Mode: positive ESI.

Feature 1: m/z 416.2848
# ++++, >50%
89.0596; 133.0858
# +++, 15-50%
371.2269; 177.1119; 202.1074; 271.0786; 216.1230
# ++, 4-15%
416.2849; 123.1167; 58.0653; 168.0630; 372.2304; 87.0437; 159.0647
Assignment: Losses from the precursor: C2H7N to 371.2269. Tentative composition C18H42NO9+. Class: Organooxygen compounds. (p = 0.84). It comes off at 2.7 min.

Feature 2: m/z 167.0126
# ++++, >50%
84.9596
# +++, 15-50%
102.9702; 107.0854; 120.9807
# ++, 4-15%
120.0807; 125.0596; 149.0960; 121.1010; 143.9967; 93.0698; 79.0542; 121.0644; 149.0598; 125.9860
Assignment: Likely calcium adduct ion: CaC5H7N2O2+. This scan alone may not settle the call. (p = 0.87). It comes off at 2.7 min.

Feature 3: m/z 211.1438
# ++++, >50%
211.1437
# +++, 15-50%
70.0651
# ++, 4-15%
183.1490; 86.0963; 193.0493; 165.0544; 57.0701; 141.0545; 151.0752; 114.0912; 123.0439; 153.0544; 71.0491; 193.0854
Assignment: Losses from the precursor: CO to 183.1490. [M+H]+ of C11H18N2O2; probably Cyclo(proline-leucine), CC(C)CC1NC(=O)C2CCCN2C1=O or a near isomer. (p = 0.78). It comes off at 2.7 min.
Ranked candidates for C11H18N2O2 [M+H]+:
  0.78 Cyclo(proline-leucine), CC(C)CC1NC(=O)C2CCCN2C1=O
  0.06 CC(C)CC1C(=O)NC2CCCN2C1=O
  0.16 other

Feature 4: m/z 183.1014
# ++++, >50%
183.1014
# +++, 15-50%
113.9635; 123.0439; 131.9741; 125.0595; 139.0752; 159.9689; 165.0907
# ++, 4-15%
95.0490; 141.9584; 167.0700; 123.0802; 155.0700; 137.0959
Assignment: Losses from the precursor: H2O to 165.0907, C2H4 to 155.0700, CH2O2 to 137.0959, C2H4O2 to 123.0802. Ion C10H15O3+, likely [M+H]+ of C10H14O3; structure open. (p = 0.86). It comes off at 2.7 min.

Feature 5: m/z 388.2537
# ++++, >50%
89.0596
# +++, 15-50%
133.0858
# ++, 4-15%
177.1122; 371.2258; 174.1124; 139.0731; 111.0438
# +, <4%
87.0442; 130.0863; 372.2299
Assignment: [M+NH4]+ of C16H34O9, probably Octaethylene glycol, OCCOCCOCCOCCOCCOCCOCCOCCO. (p = 0.88). It comes off at 2.7 min.
Ranked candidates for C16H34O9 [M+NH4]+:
  0.88 Octaethylene glycol, OCCOCCOCCOCCOCCOCCOCCOCCO
  0.12 other

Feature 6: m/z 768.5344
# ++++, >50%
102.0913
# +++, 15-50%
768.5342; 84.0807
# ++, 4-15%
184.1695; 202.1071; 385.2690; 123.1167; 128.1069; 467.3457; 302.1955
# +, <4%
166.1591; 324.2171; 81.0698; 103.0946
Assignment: Low-mass fragments fit 128.1069 C7H14NO+, 102.0913 C5H12NO+, 84.0807 C5H10N+. Commonly read as 84.0807 (lysine or pipecolate immonium), though other structures fit. Formula: undetermined. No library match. It comes off at 2.7 min.

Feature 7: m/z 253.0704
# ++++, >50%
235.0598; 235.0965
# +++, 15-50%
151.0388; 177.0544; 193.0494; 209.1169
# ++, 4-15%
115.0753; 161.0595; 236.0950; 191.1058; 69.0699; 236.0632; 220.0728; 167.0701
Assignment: Losses from the precursor: H2O to 235.0598, C2H4O2 to 193.0494. Ion C12H13O6+, likely [M+H]+ of C12H12O6; structure open. This scan alone may not settle the call. (p = 0.70). It comes off at 2.8 min.

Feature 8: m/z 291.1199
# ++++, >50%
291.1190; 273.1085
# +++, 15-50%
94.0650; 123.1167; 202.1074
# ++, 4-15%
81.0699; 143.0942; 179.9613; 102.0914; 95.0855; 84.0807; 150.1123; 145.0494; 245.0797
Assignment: Losses from the precursor: H2O to 273.1085. Low-mass fragments fit 102.0914 C5H12NO+, 95.0855 C7H11+, 94.0650 C6H8N+, 84.0807 C5H10N+, 81.0699 C6H9+. Formula: undetermined. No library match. It comes off at 2.8 min.

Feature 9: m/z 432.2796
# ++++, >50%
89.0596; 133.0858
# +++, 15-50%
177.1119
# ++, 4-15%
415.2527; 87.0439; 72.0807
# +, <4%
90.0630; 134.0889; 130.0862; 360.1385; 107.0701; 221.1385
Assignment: Losses from the precursor: NH3 to 415.2527. [M+NH4]+ of C18H38O10, probably Nonaethylene glycol, OCCOCCOCCOCCOCCOCCOCCOCCOCCO. (p = 0.87). It comes off at 2.8 min.
Ranked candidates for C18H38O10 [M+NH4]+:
  0.87 Nonaethylene glycol, OCCOCCOCCOCCOCCOCCOCCOCCOCCO
  0.13 other

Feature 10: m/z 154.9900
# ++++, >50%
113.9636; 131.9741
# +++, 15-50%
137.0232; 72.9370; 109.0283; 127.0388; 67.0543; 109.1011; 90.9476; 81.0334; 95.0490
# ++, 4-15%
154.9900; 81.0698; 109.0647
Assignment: Likely iron adduct ion: FeC4H7N2O+. (p = 0.93). It comes off at 2.8 min.

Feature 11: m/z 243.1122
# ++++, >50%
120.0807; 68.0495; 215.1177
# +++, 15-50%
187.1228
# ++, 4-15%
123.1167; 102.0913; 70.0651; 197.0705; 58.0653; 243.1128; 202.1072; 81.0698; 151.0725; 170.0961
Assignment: Losses from the precursor: CO to 215.1177. Ion C14H15N2O2+, likely [M+H]+ of C14H14N2O2; structure open. (p = 0.88). It comes off at 2.8 min.

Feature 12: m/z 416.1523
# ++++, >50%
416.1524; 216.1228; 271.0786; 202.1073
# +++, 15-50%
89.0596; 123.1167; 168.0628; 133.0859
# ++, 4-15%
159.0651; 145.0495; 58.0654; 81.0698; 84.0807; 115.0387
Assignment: Tentative composition C16H27NNaO10+. (p = 0.63). It comes off at 2.8 min.

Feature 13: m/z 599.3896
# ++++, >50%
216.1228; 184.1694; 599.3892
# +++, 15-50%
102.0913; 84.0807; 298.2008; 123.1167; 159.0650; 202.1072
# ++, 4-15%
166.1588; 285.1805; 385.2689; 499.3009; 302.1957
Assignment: Tentative composition C31H55N2O9+. (p = 0.67). It comes off at 2.8 min.

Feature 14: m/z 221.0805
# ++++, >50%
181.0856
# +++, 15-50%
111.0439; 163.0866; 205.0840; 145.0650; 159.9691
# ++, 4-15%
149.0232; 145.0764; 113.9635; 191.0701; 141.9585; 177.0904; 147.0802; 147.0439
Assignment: Losses from the precursor: CH2O to 191.0701, CO2 to 177.0904, C2H2O3 to 147.0802. Composition C12H13O4+; not identified further. This scan alone may not settle the call. (p = 0.98). It comes off at 2.9 min.

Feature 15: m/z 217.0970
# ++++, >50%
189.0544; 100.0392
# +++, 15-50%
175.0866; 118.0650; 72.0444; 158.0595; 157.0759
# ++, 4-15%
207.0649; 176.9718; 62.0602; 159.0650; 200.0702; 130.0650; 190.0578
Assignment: Losses from the precursor: C2H2O to 175.0866, C2H4O2 to 157.0759. Composition C12H13N2O2+; not identified further. (p = 1.00). It comes off at 2.9 min.

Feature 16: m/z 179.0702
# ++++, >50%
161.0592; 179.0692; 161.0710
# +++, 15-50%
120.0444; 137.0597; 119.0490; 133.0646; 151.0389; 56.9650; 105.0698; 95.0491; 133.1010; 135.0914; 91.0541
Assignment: Losses from the precursor: H2O to 161.0592, C2H2O to 137.0597, CH2O2 to 133.0646, C2H4O2 to 119.0490. Ion C10H11O3+, likely [M+H]+ of C10H10O3; structure open. (p = 0.89). It comes off at 2.9 min.

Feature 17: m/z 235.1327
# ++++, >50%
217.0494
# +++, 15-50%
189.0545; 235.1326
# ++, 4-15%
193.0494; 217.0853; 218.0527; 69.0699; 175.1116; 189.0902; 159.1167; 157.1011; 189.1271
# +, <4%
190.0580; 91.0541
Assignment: Tentative composition C14H19O3+. This scan alone may not settle the call. Much of the strong signal is not assigned to this ion. It comes off at 2.9 min.

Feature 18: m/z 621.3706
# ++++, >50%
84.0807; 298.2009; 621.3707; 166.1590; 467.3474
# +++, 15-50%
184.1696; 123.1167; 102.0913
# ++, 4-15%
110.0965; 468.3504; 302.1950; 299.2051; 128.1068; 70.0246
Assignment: Low-mass fragments fit 166.1590 C11H20N+, 110.0965 C7H12N+, 102.0913 C5H12NO+, 84.0807 C5H10N+. Commonly read as 84.0807 (lysine or pipecolate immonium), though other structures fit. Formula: undetermined. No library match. It comes off at 2.9 min.

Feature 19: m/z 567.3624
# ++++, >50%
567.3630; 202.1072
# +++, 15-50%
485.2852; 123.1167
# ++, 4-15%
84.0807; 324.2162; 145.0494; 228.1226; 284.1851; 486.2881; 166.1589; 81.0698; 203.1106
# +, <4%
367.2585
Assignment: Ion C30H51N2O8+, likely [M+H]+ of C30H50N2O8; structure open. (p = 0.89). It comes off at 2.9 min.

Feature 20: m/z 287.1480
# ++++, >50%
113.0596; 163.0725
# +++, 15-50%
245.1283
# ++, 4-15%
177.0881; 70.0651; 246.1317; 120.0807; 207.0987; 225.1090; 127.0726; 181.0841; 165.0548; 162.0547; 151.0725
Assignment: Low-mass fragments fit 120.0807 C8H10N+, 113.0596 C6H9O2+, 70.0651 C4H8N+. Formula: undetermined. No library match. It comes off at 2.9 min.

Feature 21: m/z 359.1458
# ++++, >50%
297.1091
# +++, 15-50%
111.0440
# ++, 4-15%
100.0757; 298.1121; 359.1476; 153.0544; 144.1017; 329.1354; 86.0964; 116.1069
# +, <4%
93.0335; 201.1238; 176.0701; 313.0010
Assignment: Ion C18H24NaO6+, likely [M+Na]+ of C18H24O6; structure open. This scan alone may not settle the call. (p = 0.87). It comes off at 2.9 min.

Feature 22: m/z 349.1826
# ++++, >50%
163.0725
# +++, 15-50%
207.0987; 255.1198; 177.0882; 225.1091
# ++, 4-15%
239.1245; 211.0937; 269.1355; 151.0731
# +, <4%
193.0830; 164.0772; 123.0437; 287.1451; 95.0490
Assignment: [M+H]+ of C12H24N6O6; a weak lead is COCN(CO)c1nc(N(CO)CO)nc(N(COC)COC)n1 or something close to it. (p = 0.52). It comes off at 3.0 min.
Ranked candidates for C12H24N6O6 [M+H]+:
  0.30 COCN(CO)c1nc(N(CO)COC)nc(N(CO)COC)n1
  0.26 COCN(CO)c1nc(N(CO)CO)nc(N(COC)COC)n1
  0.44 other

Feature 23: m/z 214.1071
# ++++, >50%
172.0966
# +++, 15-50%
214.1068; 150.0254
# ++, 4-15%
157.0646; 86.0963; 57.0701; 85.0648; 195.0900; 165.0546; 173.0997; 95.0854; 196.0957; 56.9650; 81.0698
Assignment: Losses from the precursor: C2H2O to 172.0966. Ion C10H16NO4+, likely [M+H]+ of C10H15NO4; structure open. (p = 0.84). It comes off at 3.0 min.

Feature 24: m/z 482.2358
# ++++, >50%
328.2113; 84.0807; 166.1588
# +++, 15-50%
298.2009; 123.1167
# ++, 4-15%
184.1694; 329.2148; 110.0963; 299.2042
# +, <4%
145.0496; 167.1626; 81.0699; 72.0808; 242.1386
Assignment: Ion C22H37NNaO9+, likely [M+Na]+ of C22H37NO9; structure open. This ion alone may not settle the call. (p = 0.80). It comes off at 3.0 min.

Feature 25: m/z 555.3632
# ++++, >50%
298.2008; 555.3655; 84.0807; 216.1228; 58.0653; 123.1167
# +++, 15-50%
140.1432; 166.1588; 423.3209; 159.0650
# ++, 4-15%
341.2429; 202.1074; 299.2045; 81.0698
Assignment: Losses from the precursor: C5H8O4 to 423.3209. Ion C29H51N2O8+, likely [M+H]+ of C29H50N2O8; structure open. (p = 0.90). It comes off at 3.0 min.

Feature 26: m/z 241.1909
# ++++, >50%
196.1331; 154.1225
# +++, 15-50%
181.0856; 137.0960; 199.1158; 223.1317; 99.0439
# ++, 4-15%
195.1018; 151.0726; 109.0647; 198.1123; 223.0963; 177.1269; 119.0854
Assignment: Losses from the precursor: C2H7N to 196.1331. Ion C13H25N2O2+, likely [M+NH4]+ of C13H21NO2; structure open. (p = 0.75). It comes off at 3.0 min.

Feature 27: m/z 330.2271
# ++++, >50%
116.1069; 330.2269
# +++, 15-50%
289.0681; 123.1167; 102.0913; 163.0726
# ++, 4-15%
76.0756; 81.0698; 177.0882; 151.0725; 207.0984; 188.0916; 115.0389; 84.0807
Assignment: Ion C17H32NO5+, likely [M+H]+ of C17H31NO5; structure open. (p = 0.89). It comes off at 3.0 min.
Ranked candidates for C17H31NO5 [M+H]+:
  0.09 COCCN1C(C)(C)CC(OC(=O)CCCC(=O)O)CC1(C)C (in silico)
  0.06 COCCN1C(C)(C)CC(OC(=O)CCC(=O)OC)CC1(C)C (in silico)
  0.85 other

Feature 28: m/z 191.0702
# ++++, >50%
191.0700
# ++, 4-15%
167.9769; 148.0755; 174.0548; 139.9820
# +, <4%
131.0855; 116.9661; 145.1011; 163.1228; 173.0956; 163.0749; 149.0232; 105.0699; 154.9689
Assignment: Losses from the precursor: CO to 163.0749, C3H6 to 149.0232, C3H2O3 to 105.0699. Tentative composition C11H11O3+. This scan alone may not settle the call. It comes off at 3.0 min.

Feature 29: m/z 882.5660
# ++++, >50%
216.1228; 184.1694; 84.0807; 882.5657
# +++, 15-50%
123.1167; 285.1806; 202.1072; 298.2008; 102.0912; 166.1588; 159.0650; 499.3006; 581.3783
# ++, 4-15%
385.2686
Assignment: Low-mass fragments fit 166.1588 C11H20N+, 159.0650 C7H11O4+, 102.0912 C5H12NO+, 84.0807 C5H10N+. Commonly read as 84.0807 (lysine or pipecolate immonium), though other structures fit. Formula: undetermined. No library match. It comes off at 3.0 min.

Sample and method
Organism: Alternaria
Instrument: Q Exactive
Method: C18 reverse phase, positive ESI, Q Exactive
Extract: ethyl acetate
Time: 3 weeks
Material: fungal culture extract
Data set: Chemical and Genetic Fungal Diversity
MassIVE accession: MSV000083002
